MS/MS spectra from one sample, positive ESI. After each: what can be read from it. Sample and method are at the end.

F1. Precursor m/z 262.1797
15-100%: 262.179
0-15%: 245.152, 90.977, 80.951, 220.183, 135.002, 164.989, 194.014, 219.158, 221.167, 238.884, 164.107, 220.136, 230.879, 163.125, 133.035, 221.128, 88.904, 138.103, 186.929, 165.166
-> Ion formula probably C16H24NO2+. Retention time: 14.0 min.

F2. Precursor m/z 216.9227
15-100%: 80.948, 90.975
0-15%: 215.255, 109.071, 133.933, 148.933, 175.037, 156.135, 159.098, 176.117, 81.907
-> Probably not a sample metabolite as such: salt cluster ion, C2H2O4ClNa4+. Retention time: 14.1 min.

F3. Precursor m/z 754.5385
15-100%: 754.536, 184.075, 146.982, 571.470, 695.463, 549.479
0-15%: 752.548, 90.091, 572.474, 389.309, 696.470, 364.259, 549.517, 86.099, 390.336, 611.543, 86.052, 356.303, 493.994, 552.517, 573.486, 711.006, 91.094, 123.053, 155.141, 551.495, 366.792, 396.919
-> A weak lead: PC 34:4, C42H77NO8P, [M]+. Retention time: 13.5 min.
Peaks: 90.091: C4H12NO+; 184.075: C12H10NO+; 364.259: C18H39NO4P+; 390.336: C25H44NO2+; 571.470: C37H63O4+ (loss of C5H14NO4P); 572.474: C37H64O4+•; 573.486: C37H65O4+ (loss of C5H12NO4P); 695.463: C39H68O8P+ (loss of C3H9N); 696.470: C39H69O8P+•; 754.536: C42H77NO8P+ (precursor)

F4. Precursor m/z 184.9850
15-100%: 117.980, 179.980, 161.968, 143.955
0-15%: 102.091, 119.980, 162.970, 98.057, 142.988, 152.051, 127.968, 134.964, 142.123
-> Reads as inorganic or metal-containing ion. Retention time: 13.5 min.

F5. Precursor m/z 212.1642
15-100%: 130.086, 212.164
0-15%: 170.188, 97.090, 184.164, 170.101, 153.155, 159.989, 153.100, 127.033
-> C12H22NO2+; most likely C12H21NO2 as [M+H]+. No structure assigned. This scan alone may not settle the call. Retention time: 13.6 min.
Peaks: 130.086: C6H12NO2+ (loss of C6H10); 212.164: C12H22NO2+ (precursor)
Chance of each structure for C12H21NO2 [M+H]+: 0.17 cyclohexyl piperidine-2-carboxylate, O=C(OC1CCCCC1)C1CCCCN1; 0.07 1-cyclohexylpiperidine-2-carboxylic acid, O=C(O)C1CCCCN1C1CCCCC1; 0.76 not listed

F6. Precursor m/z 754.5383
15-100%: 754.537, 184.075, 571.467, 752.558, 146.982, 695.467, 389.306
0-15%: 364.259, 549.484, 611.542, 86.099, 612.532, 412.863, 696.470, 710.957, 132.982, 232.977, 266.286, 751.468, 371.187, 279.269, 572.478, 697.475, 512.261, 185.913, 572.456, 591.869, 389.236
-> A weak lead: PC 34:4, C42H77NO8P, [M]+. Retention time: 14.0 min.

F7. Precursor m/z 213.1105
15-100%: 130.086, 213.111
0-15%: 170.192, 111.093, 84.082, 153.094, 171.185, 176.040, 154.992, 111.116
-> Formula: undetermined. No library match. Retention time: 14.0 min.

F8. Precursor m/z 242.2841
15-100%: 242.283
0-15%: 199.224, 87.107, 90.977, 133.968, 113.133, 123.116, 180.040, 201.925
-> Ion formula probably C16H36N+. Retention time: 13.6 min.

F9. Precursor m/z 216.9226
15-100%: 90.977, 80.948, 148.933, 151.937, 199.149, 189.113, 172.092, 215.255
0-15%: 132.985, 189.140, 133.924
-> Reads as inorganic or metal-containing ion. Retention time: 13.6 min.

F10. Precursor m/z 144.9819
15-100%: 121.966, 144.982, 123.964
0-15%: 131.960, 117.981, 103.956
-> Reads as inorganic or metal-containing ion. Retention time: 13.7 min.

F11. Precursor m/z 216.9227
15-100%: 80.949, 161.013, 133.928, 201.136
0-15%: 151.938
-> Reads as inorganic or metal-containing ion. Retention time: 13.5 min.

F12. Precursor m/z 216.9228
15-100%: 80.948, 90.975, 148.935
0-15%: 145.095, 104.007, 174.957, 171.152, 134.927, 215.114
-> Probably not a sample metabolite as such: salt cluster ion, C2H2O4ClNa4+. Retention time: 13.6 min.

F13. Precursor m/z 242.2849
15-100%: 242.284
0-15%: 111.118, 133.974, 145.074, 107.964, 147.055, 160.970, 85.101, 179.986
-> Ion formula probably C16H36N+. Retention time: 13.6 min.

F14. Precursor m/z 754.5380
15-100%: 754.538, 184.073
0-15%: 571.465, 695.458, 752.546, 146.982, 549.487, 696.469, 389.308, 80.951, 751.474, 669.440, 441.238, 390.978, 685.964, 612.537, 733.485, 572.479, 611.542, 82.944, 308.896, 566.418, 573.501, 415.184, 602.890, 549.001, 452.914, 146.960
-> Probably PC 34:4, C42H77NO8P, as [M]+. Retention time: 13.8 min.

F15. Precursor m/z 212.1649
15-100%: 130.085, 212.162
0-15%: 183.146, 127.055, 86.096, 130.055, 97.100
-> C12H22NO2+; most likely C12H21NO2 as [M+H]+. No structure assigned. Retention time: 13.5 min.
Peaks: 86.096: C5H12N+ (loss of C7H10O2); 97.100: C7H13+ (loss of C5H9NO2); 130.085: C6H12NO2+ (loss of C6H10); 212.162: C12H22NO2+ (precursor)
Chance of each structure for C12H21NO2 [M+H]+: 0.12 cyclohexyl piperidine-1-carboxylate, O=C(OC1CCCCC1)N1CCCCC1; 0.88 not listed

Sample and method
Mass spectrometer: maXis
Run type: pooled QC
Project: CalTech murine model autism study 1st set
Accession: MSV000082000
